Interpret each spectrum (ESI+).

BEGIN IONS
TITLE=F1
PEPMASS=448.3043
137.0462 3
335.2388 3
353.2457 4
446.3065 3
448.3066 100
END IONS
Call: Ion formula probably C26H42NO5+. This scan alone may not settle the call. tR 5.3 min.

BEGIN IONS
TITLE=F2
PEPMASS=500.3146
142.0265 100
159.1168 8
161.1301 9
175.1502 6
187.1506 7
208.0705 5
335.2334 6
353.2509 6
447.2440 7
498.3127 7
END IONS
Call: Ion formula probably C26H47NO6P+. tR 5.5 min.
Chance of each structure for C26H46NO6P [M+H]+: CC(CCC(=O)NCCP(=O)(O)O)C1CCC2C3C(O)CC4CC(O)CCC4(C)C3CCC12C 11%; other 89%
Assigned peaks: m/z 335.2334 C17H36O4P+; m/z 159.1168 C12H15+; m/z 142.0265 C2H9NO4P+

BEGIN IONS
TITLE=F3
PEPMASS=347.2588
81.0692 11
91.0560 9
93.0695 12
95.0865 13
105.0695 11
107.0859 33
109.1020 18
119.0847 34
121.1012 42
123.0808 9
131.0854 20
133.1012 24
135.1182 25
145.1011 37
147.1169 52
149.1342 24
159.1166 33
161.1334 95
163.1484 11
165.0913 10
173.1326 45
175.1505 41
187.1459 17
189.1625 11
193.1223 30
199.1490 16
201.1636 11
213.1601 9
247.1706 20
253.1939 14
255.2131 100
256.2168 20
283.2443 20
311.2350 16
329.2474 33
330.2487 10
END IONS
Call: Ion formula C22H35O3+; adduct and structure open. Class: Steroids and steroid derivatives. tR 5.5 min.
Chance of each structure: CC1C(=O)OC2CC3C4CCC5CC(O)CCC5(C)C4CCC3(C)C21 as [M+H]+ 13%; Dinordeoxycholic acid, CC(C(=O)O)C1CCC2C3CCC4CC(O)CCC4(C)C3CC(O)C12C as [M+H-H2O]+ 6%; Bis-nor-chenodeoxycholic-acid, CC(C(=O)O)C1CCC2C3C(O)CC4CC(O)CCC4(C)C3CCC12C as [M+H-H2O]+ 4%; other 77%
Assigned peaks: m/z 329.2474 C22H33O2+ loss of H2O; m/z 247.1706 C16H23O2+; m/z 201.1636 C15H21+; m/z 199.1490 C15H19+; m/z 193.1223 C12H17O2+; m/z 173.1326 C13H17+; m/z 165.0913 C10H13O2+; m/z 163.1484 C12H19+; m/z 161.1334 C12H17+; m/z 159.1166 C12H15+; m/z 147.1169 C11H15+; m/z 145.1011 C11H13+; m/z 133.1012 C10H13+; m/z 131.0854 C10H11+; m/z 123.0808 C8H11O+; m/z 121.1012 C9H13+; m/z 109.1020 C8H13+; m/z 107.0859 C8H11+; m/z 105.0695 C8H9+; m/z 95.0865 C7H11+; m/z 93.0695 C7H9+; m/z 81.0692 C6H9+

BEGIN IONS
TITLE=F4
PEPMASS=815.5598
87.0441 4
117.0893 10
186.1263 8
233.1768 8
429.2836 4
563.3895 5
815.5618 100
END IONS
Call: Ion formula probably C46H81NaO8P+. This ion alone may not settle the call. tR 10.2 min.

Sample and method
Organism: Rattus norvegicus
Mass spectrometer: impact
Method: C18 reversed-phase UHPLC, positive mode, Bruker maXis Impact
Material: cecal content
